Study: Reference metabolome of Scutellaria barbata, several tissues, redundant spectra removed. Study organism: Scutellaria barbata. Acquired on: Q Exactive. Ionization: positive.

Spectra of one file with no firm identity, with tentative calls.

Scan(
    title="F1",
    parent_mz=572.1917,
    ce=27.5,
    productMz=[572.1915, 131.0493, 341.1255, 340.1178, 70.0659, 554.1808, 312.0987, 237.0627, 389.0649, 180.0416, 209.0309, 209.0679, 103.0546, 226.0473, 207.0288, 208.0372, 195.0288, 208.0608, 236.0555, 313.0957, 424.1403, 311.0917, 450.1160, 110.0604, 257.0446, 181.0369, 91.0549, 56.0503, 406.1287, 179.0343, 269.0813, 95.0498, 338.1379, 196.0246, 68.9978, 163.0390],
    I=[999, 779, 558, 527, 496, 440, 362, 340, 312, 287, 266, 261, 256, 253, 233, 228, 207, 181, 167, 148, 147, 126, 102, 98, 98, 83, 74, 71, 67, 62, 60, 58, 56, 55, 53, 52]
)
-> Mass differences fit H2O to 554.1808. Tentative formulas, best first: C32H30NO9+ (89% of fragment height). If right, neutral C32H29NO9, [M+H]+. Under C32H30NO9+: peaks explained: 554.1808 C32H28NO8+, 424.1403 C23H22NO7+, 406.1287 C23H20NO6+, 389.0649 C22H13O7+, 340.1178 C19H18NO5+, 338.1379 C20H20NO4+, 311.0917 C18H15O5+, 269.0813 C16H13O4+, 257.0446 C14H9O5+, 236.0555 C11H10NO5+, 208.0608 C10H10NO4+, 207.0288 C10H7O5+, 196.0246 C8H6NO5+, 195.0288 C9H7O5+, 179.0343 C9H7O4+, 163.0390 C9H7O3+, 131.0493 C9H7O+, 110.0604 C6H8NO+, 103.0546 C8H7+, 95.0498 C6H7O+, 91.0549 C7H7+, 70.0659 C4H8N+, 68.9978 C3HO2+, 56.0503 C3H6N+. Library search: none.

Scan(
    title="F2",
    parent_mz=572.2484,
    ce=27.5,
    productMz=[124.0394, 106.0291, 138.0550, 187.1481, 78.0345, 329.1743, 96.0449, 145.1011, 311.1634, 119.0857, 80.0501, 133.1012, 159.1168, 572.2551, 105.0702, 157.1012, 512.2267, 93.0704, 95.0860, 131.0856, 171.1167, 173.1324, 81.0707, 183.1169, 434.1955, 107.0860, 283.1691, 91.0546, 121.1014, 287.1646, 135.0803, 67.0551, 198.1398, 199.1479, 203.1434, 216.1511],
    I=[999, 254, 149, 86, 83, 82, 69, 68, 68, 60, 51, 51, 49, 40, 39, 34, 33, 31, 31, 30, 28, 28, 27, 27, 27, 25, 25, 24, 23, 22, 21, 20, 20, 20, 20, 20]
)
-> Likely formula C30H37NO10 ([M+H]+, ion C30H38NO10+). Estimated probability 0.74.
Peak assignments: m/z 78.0345 C5H4N+; m/z 80.0501 C5H6N+; m/z 96.0449 C5H6NO+; m/z 106.0291 C6H4NO+; m/z 119.0857 C9H11+; m/z 124.0394 C6H6NO2+; m/z 133.1012 C10H13+; m/z 138.0550 C7H8NO2+; m/z 145.1011 C11H13+; m/z 159.1168 C12H15+; m/z 187.1481 C14H19+; m/z 329.1743 C20H25O4+; m/z 572.2551 C30H38NO10+ (precursor)

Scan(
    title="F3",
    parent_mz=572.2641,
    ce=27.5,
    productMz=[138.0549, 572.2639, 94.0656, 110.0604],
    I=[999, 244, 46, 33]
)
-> Tentative formulas, best first: C34H38NO7+ (94% of fragment height). If right, neutral C34H37NO7, [M+H]+. Under C34H38NO7+: fragments: 138.0549 C7H8NO2+, 94.0656 C6H8N+. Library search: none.

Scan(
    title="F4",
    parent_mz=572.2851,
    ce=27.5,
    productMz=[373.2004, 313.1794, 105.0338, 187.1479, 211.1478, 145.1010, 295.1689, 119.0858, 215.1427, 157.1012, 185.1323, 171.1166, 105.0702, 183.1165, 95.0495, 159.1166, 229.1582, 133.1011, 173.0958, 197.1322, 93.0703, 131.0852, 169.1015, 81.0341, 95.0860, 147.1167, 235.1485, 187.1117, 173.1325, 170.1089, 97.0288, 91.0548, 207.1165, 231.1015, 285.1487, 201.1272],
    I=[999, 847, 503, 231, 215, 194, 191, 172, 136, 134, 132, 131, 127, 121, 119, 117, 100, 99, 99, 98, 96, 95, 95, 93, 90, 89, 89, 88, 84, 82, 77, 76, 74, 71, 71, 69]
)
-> Likely formula C31H38O9 ([M+NH4]+, ion C31H42NO9+). Estimated probability 0.80.
Chance of each structure for C31H38O9 [M+NH4]+: CC(=O)OC1C(OC(C)=O)C2(C)OC3(CCC2(C)C2C(OC(=O)c4ccccc4)CC=C(C)C12C)COC(=O)C3 19%; CC(=O)OC1C(C)=CCC23OC2(CC(C)C3O)C(=O)C(C)C(OC(C)=O)C2CC2(C)C1OC(=O)c1ccccc1 5%; CC(=O)OC1C(OC(C)=O)C2(C)OC3(COC(=O)C3)CC(OC(=O)c3ccccc3)C2(C)C2CCC=C(C)C12C 3%; none of these 73%
Peak assignments: m/z 81.0341 C5H5O+; m/z 91.0548 C7H7+; m/z 93.0703 C7H9+; m/z 95.0495 C6H7O+; m/z 95.0860 C7H11+; m/z 97.0288 C5H5O2+; m/z 105.0338 C7H5O+; m/z 105.0702 C8H9+; m/z 119.0858 C9H11+; m/z 131.0852 C10H11+; m/z 133.1011 C10H13+; m/z 145.1010 C11H13+; m/z 147.1167 C11H15+; m/z 157.1012 C12H13+; m/z 159.1166 C12H15+; m/z 169.1015 C13H13+; m/z 171.1166 C13H15+; m/z 173.0958 C12H13O+; m/z 173.1325 C13H17+; m/z 183.1165 C14H15+; m/z 185.1323 C14H17+; m/z 187.1117 C13H15O+; m/z 187.1479 C14H19+; m/z 197.1322 C15H17+; m/z 201.1272 C14H17O+; m/z 207.1165 C16H15+; m/z 211.1478 C16H19+; m/z 215.1427 C15H19O+; m/z 229.1582 C16H21O+; m/z 231.1015 C14H15O3+; m/z 235.1485 C18H19+; m/z 285.1487 C18H21O3+; m/z 295.1689 C20H23O2+; m/z 313.1794 C20H25O3+; m/z 373.2004 C22H29O5+ (loss of C9H13NO4)

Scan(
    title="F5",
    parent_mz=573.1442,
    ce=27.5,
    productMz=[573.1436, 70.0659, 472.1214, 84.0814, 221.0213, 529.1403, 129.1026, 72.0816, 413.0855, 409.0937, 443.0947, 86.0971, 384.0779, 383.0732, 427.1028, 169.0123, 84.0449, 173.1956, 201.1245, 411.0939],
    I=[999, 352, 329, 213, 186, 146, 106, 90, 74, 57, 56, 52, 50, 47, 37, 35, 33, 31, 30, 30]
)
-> Low-mass fragments fit 129.1026 C6H13N2O+, 86.0971 C5H12N+, 84.0814 C5H10N+, 84.0449 C4H6NO+. Formula: undetermined. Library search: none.

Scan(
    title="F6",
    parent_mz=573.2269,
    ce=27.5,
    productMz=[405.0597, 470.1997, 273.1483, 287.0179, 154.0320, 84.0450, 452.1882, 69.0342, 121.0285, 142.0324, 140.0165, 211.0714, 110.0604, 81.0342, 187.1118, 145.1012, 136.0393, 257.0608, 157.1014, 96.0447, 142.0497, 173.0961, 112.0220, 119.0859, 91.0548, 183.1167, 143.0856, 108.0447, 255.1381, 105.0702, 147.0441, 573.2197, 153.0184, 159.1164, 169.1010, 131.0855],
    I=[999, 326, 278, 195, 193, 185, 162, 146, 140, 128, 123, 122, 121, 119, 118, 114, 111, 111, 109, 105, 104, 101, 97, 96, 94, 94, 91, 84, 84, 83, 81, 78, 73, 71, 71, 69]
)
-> Low-mass fragments fit 169.1010 C13H13+, 157.1014 C12H13+, 145.1012 C11H13+, 143.0856 C11H11+, 142.0497 C6H8NO3+, 131.0855 C10H11+, 119.0859 C9H11+, 110.0604 C6H8NO+, 108.0447 C6H6NO+, 105.0702 C8H9+, 96.0447 C5H6NO+, 91.0548 C7H7+, 84.0450 C4H6NO+, 81.0342 C5H5O+. Formula: undetermined. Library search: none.

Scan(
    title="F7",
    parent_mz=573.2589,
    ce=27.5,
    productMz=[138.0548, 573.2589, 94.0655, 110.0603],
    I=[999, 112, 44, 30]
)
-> Low-mass fragments fit 138.0548 C7H8NO2+. Tentative formulas, best first: C33H37N2O7+ (93% of fragment height). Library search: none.

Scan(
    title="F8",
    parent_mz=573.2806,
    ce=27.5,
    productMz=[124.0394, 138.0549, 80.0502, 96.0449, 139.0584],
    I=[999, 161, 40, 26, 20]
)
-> Likely formula C30H37NO9 ([M+NH4]+, ion C30H41N2O9+). Estimated probability 0.81.
Chance of each structure for C30H37NO9 [M+NH4]+: Scutebata F, CC(=O)OC1C(OC(C)=O)C2(C)OC3(CCC2(C)C2C(OC(=O)c4cccnc4)CC=C(C)C12C)COC(=O)C3 40%; CC(=O)OC1C(OC(C)=O)C2(C)OC3(CCC2(C)C2C(OC(=O)c4cccnc4)CC=C(C)C12C)CC(=O)CO3 8%; Scutebarbatine F, CC(=O)OC1C(OC(=O)c2cccnc2)C2(C)C(C)=CCCC2C2(C)C(OC(C)=O)CC3(COC(=O)C3)OC12C 6%; none of these 46%
Peak assignments: m/z 80.0502 C5H6N+; m/z 124.0394 C6H6NO2+; m/z 138.0549 C7H8NO2+
